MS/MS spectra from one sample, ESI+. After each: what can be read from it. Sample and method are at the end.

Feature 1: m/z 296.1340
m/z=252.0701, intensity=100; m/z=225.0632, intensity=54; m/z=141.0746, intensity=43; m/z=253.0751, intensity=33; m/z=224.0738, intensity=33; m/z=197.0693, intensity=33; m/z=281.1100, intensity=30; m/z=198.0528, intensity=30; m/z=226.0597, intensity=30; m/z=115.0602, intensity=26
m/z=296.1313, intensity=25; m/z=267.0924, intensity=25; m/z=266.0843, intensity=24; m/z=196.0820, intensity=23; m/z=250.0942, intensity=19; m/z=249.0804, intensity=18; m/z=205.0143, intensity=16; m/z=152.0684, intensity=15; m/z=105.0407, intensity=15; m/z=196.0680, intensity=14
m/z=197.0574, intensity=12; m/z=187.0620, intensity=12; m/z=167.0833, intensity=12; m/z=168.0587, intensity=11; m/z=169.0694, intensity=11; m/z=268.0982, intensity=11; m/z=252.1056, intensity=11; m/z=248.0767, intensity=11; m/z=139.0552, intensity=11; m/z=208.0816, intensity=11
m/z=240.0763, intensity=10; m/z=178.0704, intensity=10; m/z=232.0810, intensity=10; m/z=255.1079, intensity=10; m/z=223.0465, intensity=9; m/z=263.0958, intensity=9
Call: Formula candidates: C15H22NO3S+ 0.08. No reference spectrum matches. RT = 9.1 min

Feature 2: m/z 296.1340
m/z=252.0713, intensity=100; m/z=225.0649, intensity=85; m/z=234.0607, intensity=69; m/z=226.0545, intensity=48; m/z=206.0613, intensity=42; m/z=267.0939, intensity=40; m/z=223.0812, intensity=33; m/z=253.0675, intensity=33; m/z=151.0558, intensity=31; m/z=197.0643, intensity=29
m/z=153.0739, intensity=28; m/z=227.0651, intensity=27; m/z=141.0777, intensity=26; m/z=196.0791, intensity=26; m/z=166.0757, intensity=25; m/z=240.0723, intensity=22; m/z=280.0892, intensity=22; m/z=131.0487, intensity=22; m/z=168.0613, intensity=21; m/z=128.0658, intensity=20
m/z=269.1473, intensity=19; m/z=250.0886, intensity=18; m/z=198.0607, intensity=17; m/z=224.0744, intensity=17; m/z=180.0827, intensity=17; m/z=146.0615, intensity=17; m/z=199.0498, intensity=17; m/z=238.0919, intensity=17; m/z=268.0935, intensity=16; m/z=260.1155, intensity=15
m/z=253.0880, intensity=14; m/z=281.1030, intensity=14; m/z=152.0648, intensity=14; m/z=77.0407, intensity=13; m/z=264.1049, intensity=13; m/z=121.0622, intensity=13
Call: By mass alone: 141.0777 C5H9N4O+. No confident formula. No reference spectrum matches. RT = 9.1 min

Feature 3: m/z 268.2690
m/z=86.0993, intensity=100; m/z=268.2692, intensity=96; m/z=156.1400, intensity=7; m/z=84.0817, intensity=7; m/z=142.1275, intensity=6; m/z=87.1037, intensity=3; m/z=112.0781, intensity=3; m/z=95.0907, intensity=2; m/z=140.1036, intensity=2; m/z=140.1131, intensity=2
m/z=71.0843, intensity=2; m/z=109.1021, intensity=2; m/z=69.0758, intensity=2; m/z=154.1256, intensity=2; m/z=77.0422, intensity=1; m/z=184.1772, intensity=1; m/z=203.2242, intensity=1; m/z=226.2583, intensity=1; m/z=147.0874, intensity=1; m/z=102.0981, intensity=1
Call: No confident formula. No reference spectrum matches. RT = 9.2 min

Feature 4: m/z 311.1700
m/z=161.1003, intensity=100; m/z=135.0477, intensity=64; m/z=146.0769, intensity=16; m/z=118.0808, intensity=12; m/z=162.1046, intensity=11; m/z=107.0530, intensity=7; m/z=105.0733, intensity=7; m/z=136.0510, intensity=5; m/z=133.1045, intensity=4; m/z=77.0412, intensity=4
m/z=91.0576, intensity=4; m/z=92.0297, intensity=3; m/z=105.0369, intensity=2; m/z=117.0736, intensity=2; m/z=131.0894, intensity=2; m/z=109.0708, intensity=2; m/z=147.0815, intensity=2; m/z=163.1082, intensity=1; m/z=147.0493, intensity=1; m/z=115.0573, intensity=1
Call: Formula candidates: C17H27O3S+ 0.80. Under C17H27O3S+: peaks explained: 161.1003 C8H17OS+, 135.0477 C5H11O2S+, 133.1045 C7H17S+, 107.0530 C4H11OS+, 105.0733 C5H13S+. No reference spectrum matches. RT = 9.3 min

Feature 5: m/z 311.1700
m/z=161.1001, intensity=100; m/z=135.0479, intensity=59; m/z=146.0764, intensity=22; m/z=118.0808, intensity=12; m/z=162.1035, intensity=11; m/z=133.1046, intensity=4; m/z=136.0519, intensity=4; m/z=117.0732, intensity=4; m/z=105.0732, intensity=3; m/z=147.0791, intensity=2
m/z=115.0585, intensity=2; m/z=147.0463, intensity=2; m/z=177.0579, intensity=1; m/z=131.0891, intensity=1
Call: Formula candidates: C17H27O3S+ 0.34. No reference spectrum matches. RT = 9.3 min

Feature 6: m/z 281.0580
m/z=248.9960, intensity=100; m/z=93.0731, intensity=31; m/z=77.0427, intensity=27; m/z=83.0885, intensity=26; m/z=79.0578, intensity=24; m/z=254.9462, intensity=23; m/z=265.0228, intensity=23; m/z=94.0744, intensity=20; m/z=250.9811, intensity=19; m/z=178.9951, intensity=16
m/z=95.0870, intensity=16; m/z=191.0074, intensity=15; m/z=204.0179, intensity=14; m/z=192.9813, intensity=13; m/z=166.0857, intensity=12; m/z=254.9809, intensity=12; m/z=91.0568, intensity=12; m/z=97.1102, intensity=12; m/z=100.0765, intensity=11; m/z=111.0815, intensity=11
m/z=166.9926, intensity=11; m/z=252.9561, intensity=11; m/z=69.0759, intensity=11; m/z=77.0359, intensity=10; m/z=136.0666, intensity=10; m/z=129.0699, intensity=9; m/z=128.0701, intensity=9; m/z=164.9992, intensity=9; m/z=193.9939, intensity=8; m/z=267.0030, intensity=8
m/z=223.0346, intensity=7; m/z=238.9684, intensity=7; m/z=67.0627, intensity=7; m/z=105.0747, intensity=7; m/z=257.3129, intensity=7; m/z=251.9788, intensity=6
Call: By mass alone: 111.0815 C7H11O+, 100.0765 C5H10NO+. No confident formula. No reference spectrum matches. RT = 9.4 min

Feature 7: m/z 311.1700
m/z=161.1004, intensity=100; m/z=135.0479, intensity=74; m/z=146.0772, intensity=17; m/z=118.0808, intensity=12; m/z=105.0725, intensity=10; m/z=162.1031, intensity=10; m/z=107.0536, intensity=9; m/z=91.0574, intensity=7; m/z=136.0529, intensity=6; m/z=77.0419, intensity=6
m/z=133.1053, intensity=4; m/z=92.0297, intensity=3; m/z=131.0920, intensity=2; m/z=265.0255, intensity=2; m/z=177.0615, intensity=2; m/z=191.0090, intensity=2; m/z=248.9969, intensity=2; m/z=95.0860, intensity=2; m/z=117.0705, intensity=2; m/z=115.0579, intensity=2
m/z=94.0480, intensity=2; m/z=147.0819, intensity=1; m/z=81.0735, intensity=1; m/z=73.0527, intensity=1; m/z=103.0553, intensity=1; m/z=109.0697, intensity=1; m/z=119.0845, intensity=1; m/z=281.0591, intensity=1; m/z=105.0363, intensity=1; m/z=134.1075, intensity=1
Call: Formula candidates: C17H27O3S+ 0.49. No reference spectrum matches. RT = 9.4 min

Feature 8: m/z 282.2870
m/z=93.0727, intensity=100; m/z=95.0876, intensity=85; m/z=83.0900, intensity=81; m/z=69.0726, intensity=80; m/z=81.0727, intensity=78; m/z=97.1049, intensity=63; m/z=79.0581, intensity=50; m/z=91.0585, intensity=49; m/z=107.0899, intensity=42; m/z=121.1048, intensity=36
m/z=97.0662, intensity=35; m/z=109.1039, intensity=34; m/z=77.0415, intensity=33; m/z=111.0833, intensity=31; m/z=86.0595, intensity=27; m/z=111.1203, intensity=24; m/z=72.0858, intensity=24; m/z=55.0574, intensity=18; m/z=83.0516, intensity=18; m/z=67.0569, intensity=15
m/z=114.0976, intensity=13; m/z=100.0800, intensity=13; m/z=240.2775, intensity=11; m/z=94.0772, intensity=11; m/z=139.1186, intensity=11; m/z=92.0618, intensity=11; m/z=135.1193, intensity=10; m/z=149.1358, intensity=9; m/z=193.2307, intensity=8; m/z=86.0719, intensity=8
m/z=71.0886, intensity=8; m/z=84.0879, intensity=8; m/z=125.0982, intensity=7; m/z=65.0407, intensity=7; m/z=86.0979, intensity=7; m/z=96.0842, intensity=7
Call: No confident formula. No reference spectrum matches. RT = 9.4 min

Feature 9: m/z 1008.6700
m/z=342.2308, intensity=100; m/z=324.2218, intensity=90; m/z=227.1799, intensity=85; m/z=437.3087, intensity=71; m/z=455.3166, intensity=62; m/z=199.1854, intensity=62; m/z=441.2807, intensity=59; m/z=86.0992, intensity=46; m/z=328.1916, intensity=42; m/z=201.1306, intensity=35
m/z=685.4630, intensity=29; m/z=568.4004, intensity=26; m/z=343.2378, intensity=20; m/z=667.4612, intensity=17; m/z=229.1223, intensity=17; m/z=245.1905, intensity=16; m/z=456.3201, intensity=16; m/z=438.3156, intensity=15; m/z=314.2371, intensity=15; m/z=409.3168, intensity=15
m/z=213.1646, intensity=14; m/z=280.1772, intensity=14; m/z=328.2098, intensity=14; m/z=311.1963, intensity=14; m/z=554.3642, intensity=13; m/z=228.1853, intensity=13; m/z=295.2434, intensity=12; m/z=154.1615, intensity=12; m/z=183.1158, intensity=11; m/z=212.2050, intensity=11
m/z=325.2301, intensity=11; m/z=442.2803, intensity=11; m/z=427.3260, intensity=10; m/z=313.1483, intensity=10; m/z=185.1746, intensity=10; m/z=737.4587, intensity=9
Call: Ion C51H90N7O13+, likely [M+H]+ of C51H89N7O13; structure open. This scan alone may not settle the call. Confidence 0.73. RT = 9.5 min.
Chance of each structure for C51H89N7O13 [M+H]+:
Surfactin A, CC(C)CCCCCCCC1CC(=O)NC(CCC(=O)O)C(=O)NC(CC(C)C)C(=O)NC(CC(C)C)C(=O)NC(C(C)C)C(=O)NC(CC(=O)O)C(=O)NC(CC(C)C)C(=O)NC(CC(C)C)C(=O)O1 (30%)
CCC(C)CCCCCCC1CC(=O)NC(CCC(=O)O)C(=O)NC(CC(C)C)C(=O)NC(CC(C)C)C(=O)NC(C(C)C)C(=O)NC(CC(=O)O)C(=O)NC(CC(C)C)C(=O)NC(CC(C)C)C(=O)O1 (9%)
other (61%)
Annotated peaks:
m/z 737.4587 C34H65N4O13+
m/z 685.4630 C31H65N4O12+
m/z 438.3156 C27H40N3O2+
m/z 437.3087 C29H41O3+
m/z 427.3260 C17H43N6O6+
m/z 409.3168 C17H41N6O5+
m/z 325.2301 C21H29N2O+
m/z 314.2371 C18H28N5+
m/z 295.2434 C22H31+
m/z 280.1772 C12H26NO6+
m/z 227.1799 C17H23+
m/z 213.1646 C16H21+

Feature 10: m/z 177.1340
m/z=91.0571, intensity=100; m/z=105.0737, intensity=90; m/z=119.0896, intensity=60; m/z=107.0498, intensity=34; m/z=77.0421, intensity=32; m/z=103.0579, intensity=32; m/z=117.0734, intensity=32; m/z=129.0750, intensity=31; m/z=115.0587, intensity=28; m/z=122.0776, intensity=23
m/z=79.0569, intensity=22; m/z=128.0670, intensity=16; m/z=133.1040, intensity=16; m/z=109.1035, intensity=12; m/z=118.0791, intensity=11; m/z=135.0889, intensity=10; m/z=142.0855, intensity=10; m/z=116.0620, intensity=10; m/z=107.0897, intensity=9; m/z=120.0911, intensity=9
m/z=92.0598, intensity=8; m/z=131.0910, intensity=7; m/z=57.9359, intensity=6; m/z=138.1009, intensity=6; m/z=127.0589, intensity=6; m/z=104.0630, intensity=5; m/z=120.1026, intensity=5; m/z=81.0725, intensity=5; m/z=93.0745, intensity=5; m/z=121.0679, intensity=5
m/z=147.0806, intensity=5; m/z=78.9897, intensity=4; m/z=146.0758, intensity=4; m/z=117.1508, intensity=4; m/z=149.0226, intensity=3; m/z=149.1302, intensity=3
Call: By mass alone: 120.1026 C5H14NO2+. No confident formula. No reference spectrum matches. RT = 9.5 min

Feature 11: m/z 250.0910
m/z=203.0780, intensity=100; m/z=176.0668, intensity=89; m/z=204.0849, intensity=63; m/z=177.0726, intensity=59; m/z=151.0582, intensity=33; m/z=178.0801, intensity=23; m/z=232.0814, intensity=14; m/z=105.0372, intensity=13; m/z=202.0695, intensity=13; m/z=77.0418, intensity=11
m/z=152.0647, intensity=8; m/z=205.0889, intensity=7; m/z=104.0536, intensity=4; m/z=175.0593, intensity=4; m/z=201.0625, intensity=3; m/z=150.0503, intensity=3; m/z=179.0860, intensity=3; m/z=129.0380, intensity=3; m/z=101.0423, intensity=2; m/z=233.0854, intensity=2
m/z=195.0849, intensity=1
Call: Neutral losses: CH2O2 to 204.0849. Formula candidates: C13H16NO2S+ 0.90. The first would be C13H15NO2S as [M+H]+. Under C13H16NO2S+: peaks explained: 232.0814 C13H14NOS+, 204.0849 C12H14NS+, 202.0695 C12H12NS+, 151.0582 C9H11S+, 105.0372 C4H9OS+, 77.0418 C3H9S+. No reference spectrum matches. RT = 9.6 min

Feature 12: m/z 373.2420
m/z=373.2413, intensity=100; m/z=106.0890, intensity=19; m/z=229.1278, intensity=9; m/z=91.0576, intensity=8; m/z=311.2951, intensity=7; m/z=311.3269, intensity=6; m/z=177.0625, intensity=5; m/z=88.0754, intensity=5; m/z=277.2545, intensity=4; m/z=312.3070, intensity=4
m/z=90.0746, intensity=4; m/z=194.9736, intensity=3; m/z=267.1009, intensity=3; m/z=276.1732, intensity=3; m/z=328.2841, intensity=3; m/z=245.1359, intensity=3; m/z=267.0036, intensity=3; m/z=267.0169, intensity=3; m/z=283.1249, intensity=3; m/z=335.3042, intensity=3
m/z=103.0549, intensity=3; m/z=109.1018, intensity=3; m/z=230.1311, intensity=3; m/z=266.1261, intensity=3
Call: By mass alone: 109.1018 C8H13+, 103.0549 C8H7+. No confident formula. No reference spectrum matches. RT = 9.7 min

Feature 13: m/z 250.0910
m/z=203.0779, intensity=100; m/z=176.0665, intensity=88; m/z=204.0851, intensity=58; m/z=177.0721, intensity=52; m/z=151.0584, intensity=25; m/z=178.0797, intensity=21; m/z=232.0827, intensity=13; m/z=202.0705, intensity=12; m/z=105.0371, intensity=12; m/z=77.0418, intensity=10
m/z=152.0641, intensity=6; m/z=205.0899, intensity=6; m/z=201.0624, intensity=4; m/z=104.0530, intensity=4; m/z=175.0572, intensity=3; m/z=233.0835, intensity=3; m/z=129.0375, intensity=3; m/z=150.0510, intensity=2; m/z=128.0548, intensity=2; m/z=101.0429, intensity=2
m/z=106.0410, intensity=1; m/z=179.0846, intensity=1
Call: Neutral losses: CH2O2 to 204.0851. Formula candidates: C13H16NO2S+ 0.88. The first would be C13H15NO2S as [M+H]+. Under C13H16NO2S+: assigned ions: 204.0851 C12H14NS+, 202.0705 C12H12NS+, 151.0584 C9H11S+, 105.0371 C4H9OS+, 77.0418 C3H9S+. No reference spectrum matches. RT = 9.7 min

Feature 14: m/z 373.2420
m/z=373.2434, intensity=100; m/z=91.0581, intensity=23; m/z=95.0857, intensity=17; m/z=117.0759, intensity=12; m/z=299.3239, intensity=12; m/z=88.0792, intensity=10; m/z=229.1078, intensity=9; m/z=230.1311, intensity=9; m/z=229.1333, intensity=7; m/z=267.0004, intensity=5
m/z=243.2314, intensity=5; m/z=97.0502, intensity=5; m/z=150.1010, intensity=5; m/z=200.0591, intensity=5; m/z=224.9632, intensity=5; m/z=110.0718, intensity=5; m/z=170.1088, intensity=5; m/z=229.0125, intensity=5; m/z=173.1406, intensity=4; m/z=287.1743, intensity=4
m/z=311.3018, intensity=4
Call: By mass alone: 173.1406 C7H17N4O+, 110.0718 C5H8N3+, 95.0857 C7H11+. No confident formula. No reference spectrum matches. RT = 9.7 min

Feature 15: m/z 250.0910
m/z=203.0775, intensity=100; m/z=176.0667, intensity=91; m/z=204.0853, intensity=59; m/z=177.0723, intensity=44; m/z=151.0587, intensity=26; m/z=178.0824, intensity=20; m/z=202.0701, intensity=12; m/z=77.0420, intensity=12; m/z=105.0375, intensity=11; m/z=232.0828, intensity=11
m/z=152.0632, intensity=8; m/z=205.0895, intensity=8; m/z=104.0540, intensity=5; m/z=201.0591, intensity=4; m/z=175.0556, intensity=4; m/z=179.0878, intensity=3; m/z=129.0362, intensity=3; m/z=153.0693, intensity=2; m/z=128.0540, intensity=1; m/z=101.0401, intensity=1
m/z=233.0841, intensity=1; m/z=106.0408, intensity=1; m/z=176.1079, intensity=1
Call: Neutral losses: CH2O2 to 204.0853. Formula candidates: C13H16NO2S+ 0.88. The first would be C13H15NO2S as [M+H]+. Under C13H16NO2S+: main product ions: 204.0853 C12H14NS+, 202.0701 C12H12NS+, 151.0587 C9H11S+, 105.0375 C4H9OS+, 104.0540 C4H10NS+, 77.0420 C3H9S+. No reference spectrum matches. RT = 9.7 min

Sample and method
Source: Bacillus velezensis and Rhizoctonia solani
Acquired on: Xevo G2 Q-Tof
Preparation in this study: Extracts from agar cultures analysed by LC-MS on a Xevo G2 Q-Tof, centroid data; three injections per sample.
Sample metadata: treatment: co-culture with R. solani; setting: co-culture zone, B. velezensis side
Title: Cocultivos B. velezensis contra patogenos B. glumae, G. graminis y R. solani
Tags: coculture
